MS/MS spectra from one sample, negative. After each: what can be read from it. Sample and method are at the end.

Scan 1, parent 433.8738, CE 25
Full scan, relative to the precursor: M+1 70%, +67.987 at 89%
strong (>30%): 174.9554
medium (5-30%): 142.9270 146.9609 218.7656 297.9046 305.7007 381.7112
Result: Reads as inorganic or metal-containing ion. Retention time: 6.8 min.

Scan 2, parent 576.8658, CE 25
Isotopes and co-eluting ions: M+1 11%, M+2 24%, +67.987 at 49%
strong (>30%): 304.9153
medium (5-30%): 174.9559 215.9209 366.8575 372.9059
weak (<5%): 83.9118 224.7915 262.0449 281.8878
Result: Reads as inorganic or metal-containing ion. Retention time: 6.8 min.

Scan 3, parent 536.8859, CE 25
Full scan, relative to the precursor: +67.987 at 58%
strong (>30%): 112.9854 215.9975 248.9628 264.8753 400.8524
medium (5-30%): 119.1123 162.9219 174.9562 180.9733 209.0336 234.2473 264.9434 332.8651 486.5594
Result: Reads as inorganic or metal-containing ion. Retention time: 6.7 min.

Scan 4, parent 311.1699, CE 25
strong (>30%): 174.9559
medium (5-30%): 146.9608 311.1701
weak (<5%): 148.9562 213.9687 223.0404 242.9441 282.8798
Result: Best ion formula, uncertain: C17H27O3S-. The call may need more than this one scan. Much of the strong signal is not assigned to this ion. The spectrum may be mixed. Retention time: 6.8 min.

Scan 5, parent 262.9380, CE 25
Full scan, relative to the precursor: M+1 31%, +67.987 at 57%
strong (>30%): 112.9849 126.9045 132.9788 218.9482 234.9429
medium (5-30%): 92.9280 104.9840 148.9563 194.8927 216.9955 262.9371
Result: Reads as inorganic or metal-containing ion. Retention time: 6.8 min.

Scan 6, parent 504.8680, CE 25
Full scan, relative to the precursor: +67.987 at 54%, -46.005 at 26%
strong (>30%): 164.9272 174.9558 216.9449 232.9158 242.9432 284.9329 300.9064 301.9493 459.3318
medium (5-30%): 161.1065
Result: Reads as inorganic or metal-containing ion. Retention time: 6.8 min.

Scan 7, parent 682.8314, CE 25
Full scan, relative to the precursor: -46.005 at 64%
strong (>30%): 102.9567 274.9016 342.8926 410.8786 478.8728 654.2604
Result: Reads as inorganic or metal-containing ion. Retention time: 6.8 min.

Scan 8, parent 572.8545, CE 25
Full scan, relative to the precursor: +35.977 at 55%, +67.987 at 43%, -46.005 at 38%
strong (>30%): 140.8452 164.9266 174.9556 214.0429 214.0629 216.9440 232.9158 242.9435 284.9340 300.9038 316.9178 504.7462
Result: Reads as inorganic or metal-containing ion. Retention time: 6.8 min.

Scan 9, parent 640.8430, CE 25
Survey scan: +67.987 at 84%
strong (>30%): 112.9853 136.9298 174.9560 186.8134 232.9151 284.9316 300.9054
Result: Reads as inorganic or metal-containing ion. Retention time: 6.8 min.

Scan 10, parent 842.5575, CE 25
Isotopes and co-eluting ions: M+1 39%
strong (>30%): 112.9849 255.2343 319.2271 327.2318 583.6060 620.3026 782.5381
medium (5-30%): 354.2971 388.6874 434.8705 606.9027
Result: Ion C45H81NO11P-, likely [M+HCOO]- of C44H80NO9P; structure open. Retention time: 6.8 min.

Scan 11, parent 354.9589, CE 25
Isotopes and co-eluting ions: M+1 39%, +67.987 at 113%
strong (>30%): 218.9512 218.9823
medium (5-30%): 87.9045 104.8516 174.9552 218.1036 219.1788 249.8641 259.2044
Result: Reads as inorganic or metal-containing ion. Retention time: 6.8 min.

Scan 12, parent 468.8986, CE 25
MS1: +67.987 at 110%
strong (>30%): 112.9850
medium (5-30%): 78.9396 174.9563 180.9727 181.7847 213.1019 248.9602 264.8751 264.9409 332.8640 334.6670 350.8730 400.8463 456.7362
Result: Reads as inorganic or metal-containing ion. Retention time: 6.8 min.

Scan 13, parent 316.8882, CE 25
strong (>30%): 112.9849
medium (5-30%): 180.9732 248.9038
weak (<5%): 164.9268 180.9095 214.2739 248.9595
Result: Reads as inorganic or metal-containing ion. The spectrum may be mixed. Retention time: 6.7 min.

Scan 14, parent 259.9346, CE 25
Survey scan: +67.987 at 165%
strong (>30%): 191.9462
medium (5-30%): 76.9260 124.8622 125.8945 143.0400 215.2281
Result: Reads as inorganic or metal-containing ion. Retention time: 6.8 min.

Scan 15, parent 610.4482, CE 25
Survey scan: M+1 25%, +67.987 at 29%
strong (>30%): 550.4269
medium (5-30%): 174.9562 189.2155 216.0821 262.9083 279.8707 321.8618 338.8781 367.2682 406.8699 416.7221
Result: Mass differences fit C2H4O2 to 550.4269. Formula candidates: C31H65NO8P-, score 0.31. Retention time: 6.8 min.

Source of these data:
Sample origin: Homo sapiens
Mass spectrometer: ABI Sciex 6600 TripleTOF
Study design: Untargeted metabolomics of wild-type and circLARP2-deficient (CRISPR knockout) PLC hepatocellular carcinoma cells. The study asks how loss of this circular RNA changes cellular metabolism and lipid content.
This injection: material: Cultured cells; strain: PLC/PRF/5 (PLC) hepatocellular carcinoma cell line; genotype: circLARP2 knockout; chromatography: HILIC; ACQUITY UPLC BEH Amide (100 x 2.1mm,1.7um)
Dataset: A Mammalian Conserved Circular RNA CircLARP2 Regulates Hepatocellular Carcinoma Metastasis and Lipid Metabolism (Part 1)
